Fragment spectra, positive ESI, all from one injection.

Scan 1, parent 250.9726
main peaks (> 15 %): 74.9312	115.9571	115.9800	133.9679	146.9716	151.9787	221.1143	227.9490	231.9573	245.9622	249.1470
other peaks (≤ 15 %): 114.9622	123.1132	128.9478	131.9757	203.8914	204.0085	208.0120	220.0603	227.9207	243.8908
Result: Reads as inorganic or metal-containing ion. Estimated probability 0.65. RT = 11.4 min

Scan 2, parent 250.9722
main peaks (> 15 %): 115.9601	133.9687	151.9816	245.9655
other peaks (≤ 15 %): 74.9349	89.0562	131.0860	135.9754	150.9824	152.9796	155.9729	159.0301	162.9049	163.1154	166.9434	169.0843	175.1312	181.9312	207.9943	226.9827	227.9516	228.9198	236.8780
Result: Reads as inorganic or metal-containing ion. Estimated probability 0.80. RT = 11.4 min

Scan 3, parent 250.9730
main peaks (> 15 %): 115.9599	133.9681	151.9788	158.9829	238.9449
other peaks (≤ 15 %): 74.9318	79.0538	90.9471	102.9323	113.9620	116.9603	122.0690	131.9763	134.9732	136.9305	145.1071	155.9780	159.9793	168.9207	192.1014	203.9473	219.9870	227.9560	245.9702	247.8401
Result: Reads as inorganic or metal-containing ion. Estimated probability 0.65. RT = 11.4 min

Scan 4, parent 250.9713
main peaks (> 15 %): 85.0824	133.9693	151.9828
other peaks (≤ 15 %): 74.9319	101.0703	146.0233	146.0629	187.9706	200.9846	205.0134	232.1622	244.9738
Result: Reads as inorganic or metal-containing ion. A better scan would help confirm this. Estimated probability 0.73. RT = 11.4 min

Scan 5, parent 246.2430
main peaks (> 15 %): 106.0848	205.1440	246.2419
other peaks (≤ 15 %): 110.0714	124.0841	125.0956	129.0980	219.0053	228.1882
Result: Composition C14H32NO2+; not identified further. A better scan would help confirm this. RT = 11.5 min

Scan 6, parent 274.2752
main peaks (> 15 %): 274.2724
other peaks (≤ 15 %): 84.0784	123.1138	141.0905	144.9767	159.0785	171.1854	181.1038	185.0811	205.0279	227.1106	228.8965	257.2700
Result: Ion formula probably C16H36NO2+. A better scan would help confirm this. RT = 11.5 min

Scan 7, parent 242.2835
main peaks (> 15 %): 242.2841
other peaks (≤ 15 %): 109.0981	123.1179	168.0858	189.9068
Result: Ion formula probably C16H36N+. RT = 11.6 min

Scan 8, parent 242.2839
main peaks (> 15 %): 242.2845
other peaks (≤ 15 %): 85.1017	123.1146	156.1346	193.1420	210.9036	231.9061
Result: Ion formula probably C16H36N+. RT = 11.7 min

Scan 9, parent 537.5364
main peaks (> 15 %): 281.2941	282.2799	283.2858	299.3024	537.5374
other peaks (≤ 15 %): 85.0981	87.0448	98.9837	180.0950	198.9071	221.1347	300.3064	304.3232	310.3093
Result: Ion formula probably C34H69N2O2+. A better scan would help confirm this. RT = 11.8 min

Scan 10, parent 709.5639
main peaks (> 15 %): 184.0724 [C5H15NO4P+]	709.5604 [C41H78N2O5P+ (precursor)]
other peaks (≤ 15 %): 87.0445 [C4H7O2+]	98.9823	109.0969	111.1194	123.1130	124.9983	141.1124	155.0045	156.0971	160.0869	161.1357	165.1731	181.1664	185.0767	187.0059	215.1623	224.0850	233.2310	253.1721	255.1312	290.2185	313.2774	314.2817 [C22H36N+]	335.2507	337.3135	412.3250	534.5189	534.5507	565.4913	688.4005	705.6218	706.5888	706.6255	707.5841
Result: Likely the lipid SM 36:3;O2 (C41H79N2O6P, [M+H-H2O]+). Estimated probability 0.75. RT = 11.9 min

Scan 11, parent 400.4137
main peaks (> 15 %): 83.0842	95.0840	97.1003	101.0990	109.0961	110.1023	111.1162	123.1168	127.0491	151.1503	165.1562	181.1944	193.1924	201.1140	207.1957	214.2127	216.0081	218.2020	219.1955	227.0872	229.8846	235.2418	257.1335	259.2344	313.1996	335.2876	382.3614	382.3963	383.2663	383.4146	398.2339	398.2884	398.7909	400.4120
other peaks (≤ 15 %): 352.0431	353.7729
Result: Low-mass fragments fit 127.0491 C5H7N2O2+, 123.1168 C9H15+, 111.1162 C8H15+, 97.1003 C7H13+. RT = 12.0 min

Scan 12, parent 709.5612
main peaks (> 15 %): 184.0733 [C5H15NO4P+]	709.5598 [C41H78N2O5P+ (precursor)]
other peaks (≤ 15 %): 87.0432 [C4H7O2+]	95.0862	104.1061 [C5H14NO+]	109.0992	117.0942	121.1054	168.1056	175.1301	185.0797	221.1571	248.2354 [C17H30N+]	269.2396	273.1289	282.2760	297.3031	313.2698	401.4588	417.3521	435.3654	489.3702	534.5294	535.5065	536.5348	566.5522	687.2954	692.5570	694.5825	695.5800	705.6044	706.5190	706.6023	707.5859
Result: Tentatively the lipid SM 36:3;O2 (C41H79N2O6P, [M+H-H2O]+). A better scan would help confirm this. Estimated probability 0.65. RT = 12.0 min

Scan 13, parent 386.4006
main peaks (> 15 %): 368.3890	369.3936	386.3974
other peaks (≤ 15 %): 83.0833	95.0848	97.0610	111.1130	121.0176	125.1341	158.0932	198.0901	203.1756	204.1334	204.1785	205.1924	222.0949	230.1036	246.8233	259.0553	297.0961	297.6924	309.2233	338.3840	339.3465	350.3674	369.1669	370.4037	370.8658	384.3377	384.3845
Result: Neutral losses: H2O to 368.3890. Low-mass fragments fit 95.0848 C7H11+. RT = 12.1 min

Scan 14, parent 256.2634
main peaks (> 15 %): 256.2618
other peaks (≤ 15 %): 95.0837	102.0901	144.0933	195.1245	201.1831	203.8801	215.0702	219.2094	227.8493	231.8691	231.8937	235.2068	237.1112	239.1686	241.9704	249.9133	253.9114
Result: Composition C16H34NO+; not identified further. A better scan would help confirm this. RT = 12.1 min

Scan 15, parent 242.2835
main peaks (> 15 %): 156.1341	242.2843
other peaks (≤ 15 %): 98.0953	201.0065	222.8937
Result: Ion formula probably C16H36N+. RT = 12.3 min

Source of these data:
Species: Homo sapiens
Acquired on: maXis
Sample: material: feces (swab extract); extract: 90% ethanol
Title: AMG 500 09202016
Accession: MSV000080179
